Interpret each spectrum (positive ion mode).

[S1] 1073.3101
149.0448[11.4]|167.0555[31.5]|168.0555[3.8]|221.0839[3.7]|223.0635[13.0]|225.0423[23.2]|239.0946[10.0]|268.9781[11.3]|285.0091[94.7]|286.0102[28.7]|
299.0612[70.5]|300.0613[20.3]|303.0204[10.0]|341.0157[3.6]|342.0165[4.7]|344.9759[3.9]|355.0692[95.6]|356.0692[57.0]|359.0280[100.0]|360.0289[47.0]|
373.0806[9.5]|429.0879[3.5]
Likely siloxane background ion. Confidence 0.95. Observed at 555 s.

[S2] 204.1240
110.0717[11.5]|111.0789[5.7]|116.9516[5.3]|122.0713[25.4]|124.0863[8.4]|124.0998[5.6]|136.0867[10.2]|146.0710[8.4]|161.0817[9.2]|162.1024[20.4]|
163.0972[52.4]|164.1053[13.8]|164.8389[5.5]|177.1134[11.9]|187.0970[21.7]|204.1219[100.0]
Unknown. Observed at 622 s.

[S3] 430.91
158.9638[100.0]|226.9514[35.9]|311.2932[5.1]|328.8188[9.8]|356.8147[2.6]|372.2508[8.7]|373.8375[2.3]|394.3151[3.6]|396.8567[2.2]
Likely salt cluster ion: C6O6F9Na4+. Confidence 0.91. Observed at 692 s.

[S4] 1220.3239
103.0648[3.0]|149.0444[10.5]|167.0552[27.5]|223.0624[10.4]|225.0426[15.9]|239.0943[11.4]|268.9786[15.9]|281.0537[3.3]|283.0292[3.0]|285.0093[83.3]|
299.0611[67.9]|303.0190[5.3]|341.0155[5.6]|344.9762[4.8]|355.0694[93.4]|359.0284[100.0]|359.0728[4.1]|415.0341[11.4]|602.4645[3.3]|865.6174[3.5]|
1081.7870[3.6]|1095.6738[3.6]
Likely siloxane background ion. Confidence 0.95. Observed at 614 s.

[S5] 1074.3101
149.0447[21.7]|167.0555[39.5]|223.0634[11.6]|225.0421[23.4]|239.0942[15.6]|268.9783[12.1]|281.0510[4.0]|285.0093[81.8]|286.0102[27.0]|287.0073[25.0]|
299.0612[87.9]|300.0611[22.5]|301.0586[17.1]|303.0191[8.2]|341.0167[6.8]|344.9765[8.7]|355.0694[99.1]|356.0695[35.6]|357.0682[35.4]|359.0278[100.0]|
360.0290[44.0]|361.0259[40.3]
Likely siloxane background ion. Confidence 0.95. Observed at 553 s.

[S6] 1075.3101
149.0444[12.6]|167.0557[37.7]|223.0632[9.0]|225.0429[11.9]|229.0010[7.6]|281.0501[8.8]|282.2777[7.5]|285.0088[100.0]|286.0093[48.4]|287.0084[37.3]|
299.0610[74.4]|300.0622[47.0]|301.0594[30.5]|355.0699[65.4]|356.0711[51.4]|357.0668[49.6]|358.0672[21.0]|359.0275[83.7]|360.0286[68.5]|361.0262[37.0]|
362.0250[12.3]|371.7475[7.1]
Likely siloxane background ion. Confidence 0.95. Observed at 555 s.

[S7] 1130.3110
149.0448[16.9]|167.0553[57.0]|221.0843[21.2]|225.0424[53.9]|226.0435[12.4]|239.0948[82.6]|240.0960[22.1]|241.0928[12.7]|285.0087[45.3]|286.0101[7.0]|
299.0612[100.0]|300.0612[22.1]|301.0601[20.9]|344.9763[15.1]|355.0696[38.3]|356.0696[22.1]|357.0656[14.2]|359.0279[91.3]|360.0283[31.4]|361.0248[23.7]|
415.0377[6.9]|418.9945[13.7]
Likely siloxane background ion. Confidence 0.95. Observed at 688 s.

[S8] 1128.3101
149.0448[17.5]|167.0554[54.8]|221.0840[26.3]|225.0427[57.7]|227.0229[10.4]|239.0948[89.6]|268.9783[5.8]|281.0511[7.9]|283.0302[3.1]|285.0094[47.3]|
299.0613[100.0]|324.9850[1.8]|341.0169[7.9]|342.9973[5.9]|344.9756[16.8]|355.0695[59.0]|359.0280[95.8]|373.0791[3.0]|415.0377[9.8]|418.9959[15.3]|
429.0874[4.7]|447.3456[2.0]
Likely siloxane background ion. Confidence 0.95. Observed at 680 s.

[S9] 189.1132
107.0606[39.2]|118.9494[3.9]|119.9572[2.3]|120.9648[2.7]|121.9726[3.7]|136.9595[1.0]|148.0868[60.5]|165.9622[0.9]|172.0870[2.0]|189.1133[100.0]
Not annotated. Observed at 691 s.

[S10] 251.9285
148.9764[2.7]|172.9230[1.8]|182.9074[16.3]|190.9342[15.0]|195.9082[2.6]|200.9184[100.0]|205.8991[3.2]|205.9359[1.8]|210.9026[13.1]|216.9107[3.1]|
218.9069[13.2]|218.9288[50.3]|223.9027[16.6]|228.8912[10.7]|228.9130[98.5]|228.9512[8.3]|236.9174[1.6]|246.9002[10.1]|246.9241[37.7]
Likely inorganic or metal-containing ion. Confidence 0.80. Observed at 704 s.

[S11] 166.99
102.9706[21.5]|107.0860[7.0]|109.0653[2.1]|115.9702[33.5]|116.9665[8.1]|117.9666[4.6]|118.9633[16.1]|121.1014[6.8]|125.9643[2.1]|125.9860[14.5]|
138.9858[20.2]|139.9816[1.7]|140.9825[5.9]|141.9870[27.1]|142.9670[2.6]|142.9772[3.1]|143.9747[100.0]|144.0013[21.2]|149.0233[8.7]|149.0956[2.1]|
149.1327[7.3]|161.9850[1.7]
Likely inorganic or metal-containing ion. Confidence 0.80. Observed at 707 s.

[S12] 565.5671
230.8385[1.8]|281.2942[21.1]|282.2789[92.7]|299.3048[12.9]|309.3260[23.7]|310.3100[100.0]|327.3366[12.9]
No annotation. Observed at 573 s.

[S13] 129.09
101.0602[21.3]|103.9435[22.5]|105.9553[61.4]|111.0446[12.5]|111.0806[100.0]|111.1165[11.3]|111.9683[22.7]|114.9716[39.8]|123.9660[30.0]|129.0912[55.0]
No confident match or formula. Observed at 719 s.

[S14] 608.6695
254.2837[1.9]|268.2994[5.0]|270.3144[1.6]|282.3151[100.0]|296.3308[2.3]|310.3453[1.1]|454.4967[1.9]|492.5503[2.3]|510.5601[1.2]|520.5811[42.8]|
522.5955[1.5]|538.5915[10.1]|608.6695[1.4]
No annotation. Observed at 594 s.

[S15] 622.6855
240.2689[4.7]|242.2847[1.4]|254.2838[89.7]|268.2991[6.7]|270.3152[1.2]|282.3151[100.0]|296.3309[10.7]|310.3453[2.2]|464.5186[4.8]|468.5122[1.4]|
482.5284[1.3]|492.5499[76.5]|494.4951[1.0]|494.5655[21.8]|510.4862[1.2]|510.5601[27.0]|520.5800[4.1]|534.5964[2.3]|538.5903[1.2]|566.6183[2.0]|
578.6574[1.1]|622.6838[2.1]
No annotation. Observed at 689 s.

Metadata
Acquired on: qExactive
Run type: blank
Method: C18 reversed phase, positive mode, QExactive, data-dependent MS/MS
Data set: Fermentation Festival Samples GNPS
Tags: Fermentation
Accession: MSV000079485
